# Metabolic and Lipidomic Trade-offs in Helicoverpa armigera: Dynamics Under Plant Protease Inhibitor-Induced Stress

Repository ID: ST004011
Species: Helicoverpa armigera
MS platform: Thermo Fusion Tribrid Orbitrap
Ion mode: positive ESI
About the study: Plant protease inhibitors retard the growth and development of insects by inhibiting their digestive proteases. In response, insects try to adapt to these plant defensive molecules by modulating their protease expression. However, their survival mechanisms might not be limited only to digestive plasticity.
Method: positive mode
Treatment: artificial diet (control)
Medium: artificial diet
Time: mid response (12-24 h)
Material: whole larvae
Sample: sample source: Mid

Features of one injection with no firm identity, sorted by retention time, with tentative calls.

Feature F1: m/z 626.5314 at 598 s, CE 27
81.0694/150 <C6H9+>
95.0850/130 <C7H11+>
135.1159/180 <C10H15+>
149.1314/420 <C11H17+>
159.1157/198 <C12H15+>
177.1262/252 <C12H17O+>
195.1366/999 <C12H19O2+>
213.1469/181 <C12H21O3+>
227.1626/320 <C13H23O3+>
259.2038/134 <C18H27O+>
261.2192/153 <C18H29O+>
265.2504/124 <C18H33O+>
277.2141/785 <C18H29O2+>
295.2245/278 <C18H31O3+>
309.2403/327 <C19H33O3+>
313.2714/427 <C19H37O3+>
335.2554/239 <C21H35O3+>
573.4835/110 <C37H65O4+ loss of 2 H2O + NH3>
Result: Ion formula probably C37H72NO6+.

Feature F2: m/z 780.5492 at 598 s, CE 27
86.0960/31
184.0721/999 <C5H15NO4P+>
Result: Probably PC 36:5, C44H78NO8P, as [M+H]+. This ion alone may not settle the call. Confidence 0.83.

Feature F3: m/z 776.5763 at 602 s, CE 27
86.0959/32
146.9807/29
184.0720/999 <C5H15NO4P+>
593.4497/50 <C32H66O7P+>
776.5764/37 <precursor>
Result: Probably PC 34:1;O, C42H82NO9P, as [M+H]+. Confidence 0.74.

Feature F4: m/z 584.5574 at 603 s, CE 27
89.0593/7
133.0851/7
256.2617/121 <C16H34NO+>
284.2927/53 <C18H38NO+>
311.2920/11 <C20H39O2+>
312.3236/9 <C20H42NO+>
566.5463/25 <C36H72NO3+ loss of H2O>
584.5573/999 <precursor>
Result: Probably Cer 36:0;O3, C36H73NO4, as [M+H]+. Confidence 0.75.

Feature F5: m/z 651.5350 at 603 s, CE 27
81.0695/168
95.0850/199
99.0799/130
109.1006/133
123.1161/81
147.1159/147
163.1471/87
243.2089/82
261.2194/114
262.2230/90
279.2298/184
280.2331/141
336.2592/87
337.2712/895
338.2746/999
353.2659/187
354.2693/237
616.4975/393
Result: Ion formula probably C39H72NO6+. What was isolated is the M+1 isotope of that ion. Confidence 0.54.

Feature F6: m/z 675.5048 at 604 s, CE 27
184.0722/999 <C5H15NO4P+>
Result: Tentatively the lipid SM 31:2;O3 (C36H71N2O7P, [M+H]+). Confidence 0.62. The spectrum may be mixed.

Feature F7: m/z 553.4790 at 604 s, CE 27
81.0695/184 <C6H9+>
95.0851/245 <C7H11+>
99.0799/47 <C6H11O+>
109.1006/140 <C8H13+>
121.1005/60 <C9H13+>
123.1161/122 <C9H15+>
135.1161/56 <C10H15+>
137.1317/99 <C10H17+>
147.1159/54 <C11H15+>
151.1472/47 <C11H19+>
161.1314/45 <C12H17+>
163.1471/48 <C12H19+>
173.1314/68 <C13H17+>
209.1522/53 <C13H21O2+>
243.2091/78 <C18H27+>
261.2195/162 <C18H29O+>
279.2299/999 <C18H31O2+>
535.4686/54 <C34H63O4+ loss of H2O>
Result: Ion formula probably C34H65O5+. This ion alone may not settle the call. Confidence 0.62.

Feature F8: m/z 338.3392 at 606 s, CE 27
81.0695/489 <C6H9+>
83.0851/746 <C6H11+>
95.0851/659 <C7H11+>
97.1007/999 <C7H13+>
100.0752/320 <C5H10NO+>
107.0849/293 <C8H11+>
109.1006/508 <C8H13+>
111.0798/277 <C7H11O+>
111.1163/508 <C8H15+>
114.0908/345 <C6H12NO+>
121.1004/460 <C9H13+>
123.1161/303 <C9H15+>
128.1061/292 <C7H14NO+>
135.1160/637 <C10H15+>
149.1316/377 <C11H17+>
303.3023/495 <C22H39+ loss of H2O + NH3>
321.3130/427 <C22H41O+ loss of NH3>
338.3392/919 <precursor>
Result: C22H44NO+; most likely C22H43NO as [M+H]+. No structure assigned. Class: Fatty Acyls. Confidence 0.97.

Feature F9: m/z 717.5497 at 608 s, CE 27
86.0960/25
184.0721/999 <C5H15NO4P+>
Result: C39H78N2O7P+; most likely C39H77N2O7P as [M+H]+. No structure assigned. Confidence 0.89.

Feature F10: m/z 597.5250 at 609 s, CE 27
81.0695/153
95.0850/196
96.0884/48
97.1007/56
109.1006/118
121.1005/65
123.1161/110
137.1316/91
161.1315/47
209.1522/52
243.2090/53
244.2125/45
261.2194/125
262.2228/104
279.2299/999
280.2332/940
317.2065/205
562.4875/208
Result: C36H70NO5+; most likely C36H66O5 as [M+NH4]+. No structure assigned. Class: Fatty Acyls. What was isolated is the M+1 isotope of that ion. Confidence 0.88.

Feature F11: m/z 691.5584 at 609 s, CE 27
83.0599/79 <C4H7N2+>
84.0440/122 <C4H6NO+>
101.0704/79 <C4H9N2O+>
102.0544/47 <C4H8NO2+>
109.1006/27
129.0651/659 <C5H9N2O2+>
130.0491/999 <C5H8NO3+>
147.0755/506 <C5H11N2O3+>
149.1315/30
184.0721/28
245.2247/56 <C18H29+>
263.2351/178 <C18H31O+>
280.2616/58 <C18H34NO+>
364.2819/29
391.2929/57 <C23H39N2O3+>
392.2769/84 <C23H38NO4+>
409.3032/259 <C23H41N2O4+>
623.4581/133
Result: C41H75N2O6+; most likely C41H74N2O6 as [M+H]+. No structure assigned. Confidence 0.89.
Chance of each structure for C41H74N2O6 [M+H]+: CCCCCCCCC=CCCCCCCCC(=O)OC(CC=CCCCCCCCC(=O)NC(CCC(N)=O)C(=O)O)CCCCCC (in silico): 0.11; CCCCCCCCC=CCCCCCCCC(=O)OC(C=CCCCCCCCC)CCCCCCC(=O)NC(CCC(N)=O)C(=O)O (in silico): 0.10; not listed: 0.79

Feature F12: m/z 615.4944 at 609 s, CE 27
81.0694/301 <C6H9+>
93.0694/159 <C7H9+>
95.0850/348 <C7H11+>
99.0800/139 <C6H11O+>
107.0849/134 <C8H11+>
109.1005/215 <C8H13+>
121.1004/166 <C9H13+>
123.1160/130 <C9H15+>
135.1160/242 <C10H15+>
147.1159/195 <C11H15+>
149.1314/161 <C11H17+>
179.1419/316 <C12H19O+>
195.1366/143 <C12H19O2+>
261.2195/162 <C18H29O+>
277.2143/311 <C18H29O2+>
279.2298/205 <C18H31O2+>
295.2248/160 <C18H31O3+>
615.4947/999 <precursor>
Result: Ion formula probably C39H67O5+.

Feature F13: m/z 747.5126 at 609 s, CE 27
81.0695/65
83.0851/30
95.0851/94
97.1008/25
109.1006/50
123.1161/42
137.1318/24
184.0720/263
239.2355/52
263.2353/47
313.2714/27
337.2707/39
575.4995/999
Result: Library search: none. Ranked ion formulas (unconfirmed): C40H76O10P+ 0.16. Fragments with one fitting formula: 95.0851 C7H11+, 81.0695 C6H9+.

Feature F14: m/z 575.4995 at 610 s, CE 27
81.0695/556 <C6H9+>
83.0851/217 <C6H11+>
93.0694/219 <C7H9+>
95.0850/645 <C7H11+>
97.1007/256 <C7H13+>
109.1006/455 <C8H13+>
121.1004/242 <C9H13+>
123.1162/272 <C9H15+>
125.0953/215 <C8H13O+>
133.1004/223 <C10H13+>
135.1161/229 <C10H15+>
149.1315/203 <C11H17+>
161.1314/257 <C12H17+>
263.2352/281 <C18H31O+>
277.2143/584 <C18H29O2+>
295.2246/196 <C18H31O3+>
319.2222/978
575.4979/999 <precursor>
Result: Ion formula probably C37H67O4+. This spectrum alone may not be enough to confirm it. Confidence 0.67. The spectrum may be mixed.

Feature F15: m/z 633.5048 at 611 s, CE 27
81.0695/236 <C6H9+>
95.0851/290 <C7H11+>
109.1007/209 <C8H13+>
121.1005/258 <C9H13+>
135.1160/329 <C10H15+>
179.1418/879 <C12H19O+>
208.2046/390
277.2142/812 <C18H29O2+>
279.2298/241 <C18H31O2+>
308.2926/179
337.2713/855 <C21H37O3+>
339.2869/872 <C21H39O3+>
351.2508/224 <C21H35O4+>
353.2663/277 <C21H37O4+>
474.4638/999
492.4743/967
615.4941/914 <C39H67O5+ loss of H2O>
633.4995/463 <precursor>
Result: Ion formula probably C39H69O6+. Confidence 0.80.

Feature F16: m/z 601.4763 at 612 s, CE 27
319.2220/83 <C18H32NaO3+>
321.2380/8 <C18H34NaO3+>
601.4758/999 <precursor>
Result: Ion formula probably C36H66NaO5+. This ion alone may not settle the call. Confidence 0.65.

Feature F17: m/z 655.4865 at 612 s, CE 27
317.2064/22 <C18H30NaO3+>
319.2220/165 <C18H32NaO3+>
337.2713/18
373.2322/7 <C21H34NaO4+>
375.2479/56 <C21H36NaO4+>
655.4862/999 <precursor>
Result: C39H68NaO6+; most likely C39H68O6 as [M+Na]+. No structure assigned. Class: Glycerolipids. Confidence 0.79.

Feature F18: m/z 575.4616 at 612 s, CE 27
81.0695/57 <C6H9+>
83.0851/23 <C6H11+>
93.0694/21 <C7H9+>
95.0851/62 <C7H11+>
97.1007/24 <C7H13+>
109.1006/46 <C8H13+>
121.1004/28 <C9H13+>
123.1161/30 <C9H15+>
125.0952/22 <C8H13O+>
133.1004/26 <C10H13+>
135.1160/26 <C10H15+>
149.1315/25 <C11H17+>
161.1315/27 <C12H17+>
263.2350/30
277.2142/68
295.2245/25
319.2222/109 <C18H32NaO3+>
575.4595/999 <precursor>
Result: C34H64NaO5+; most likely C34H64O5 as [M+Na]+. No structure assigned. This ion alone may not settle the call. Confidence 0.83.

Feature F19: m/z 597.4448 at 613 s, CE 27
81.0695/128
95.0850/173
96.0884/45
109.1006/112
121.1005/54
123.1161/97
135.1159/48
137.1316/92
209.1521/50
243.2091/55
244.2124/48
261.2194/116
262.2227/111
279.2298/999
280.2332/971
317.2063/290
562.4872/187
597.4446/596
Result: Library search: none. Formula: undetermined. Fragments with one fitting formula: 137.1316 C10H17+, 123.1161 C9H15+, 121.1005 C9H13+, 109.1006 C8H13+, 95.0850 C7H11+, 81.0695 C6H9+. The spectrum may be mixed.

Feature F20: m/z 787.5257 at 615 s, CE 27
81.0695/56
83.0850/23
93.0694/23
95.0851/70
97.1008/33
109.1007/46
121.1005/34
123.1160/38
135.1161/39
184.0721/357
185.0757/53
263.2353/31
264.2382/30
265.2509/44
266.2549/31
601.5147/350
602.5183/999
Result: Probably PS 36:3, C42H76NO10P, as [M+H]+. What was isolated is the M+1 isotope of that ion. Confidence 0.87.

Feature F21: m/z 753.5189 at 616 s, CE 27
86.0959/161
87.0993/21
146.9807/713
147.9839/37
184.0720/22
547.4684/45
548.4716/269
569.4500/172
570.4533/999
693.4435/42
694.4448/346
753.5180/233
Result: Probably PC 32:2, C40H76NO8P, as [M+Na]+. What was isolated is the M+1 isotope of that ion. Confidence 0.79.

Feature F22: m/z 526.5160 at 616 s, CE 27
89.0593/9
133.0851/16
208.2042/5
242.2461/21 <C15H32NO+>
256.2617/187 <C16H34NO+>
269.2455/24 <C17H33O2+>
270.2772/76 <C17H36NO+>
274.2721/7
283.2610/63 <C18H35O2+>
284.2928/29 <C18H38NO+>
297.2766/152 <C19H37O2+>
298.3080/6
311.2920/15 <C20H39O2+>
327.1985/6
526.5156/999 <precursor>
Result: Ion formula probably C33H68NO3+. Confidence 0.77.

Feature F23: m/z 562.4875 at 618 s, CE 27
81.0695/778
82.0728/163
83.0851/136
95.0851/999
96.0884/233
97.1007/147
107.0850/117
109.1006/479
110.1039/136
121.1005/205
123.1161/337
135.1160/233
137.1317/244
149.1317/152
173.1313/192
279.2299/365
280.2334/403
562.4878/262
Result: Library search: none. Ranked ion formulas (unconfirmed): C32H68NO4S+ 0.79. Under C32H68NO4S+: peaks explained: 279.2299 C18H31O2+, 173.1313 C13H17+, 149.1317 C11H17+, 137.1317 C10H17+, 135.1160 C10H15+, 123.1161 C9H15+, 121.1005 C9H13+, 109.1006 C8H13+, 107.0850 C8H11+, 97.1007 C7H13+, 95.0851 C7H11+, 83.0851 C6H11+, 81.0695 C6H9+.

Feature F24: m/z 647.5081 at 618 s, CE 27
121.1006/25
194.1889/75 <C13H24N+>
208.2045/208 <C14H26N+>
222.2200/112 <C15H28N+>
308.2925/63 <C20H38NO+>
322.3081/98 <C21H40NO+>
336.3238/49 <C22H42NO+>
488.4792/999 <C33H62NO+>
506.4896/953 <C33H64NO2+>
586.4555/48 <C33H65NO5P+ loss of C2H7NO>
Result: Tentatively the lipid PE-Cer 33:1;O2 (C35H71N2O6P, [M+H]+). A better scan would help confirm this. Confidence 0.58.

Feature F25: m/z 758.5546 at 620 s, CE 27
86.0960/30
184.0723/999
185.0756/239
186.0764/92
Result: Probably PC 34:3, C42H78NO8P, as [M+H]+. What was isolated is the M+2 isotope of that ion. Confidence 0.88.
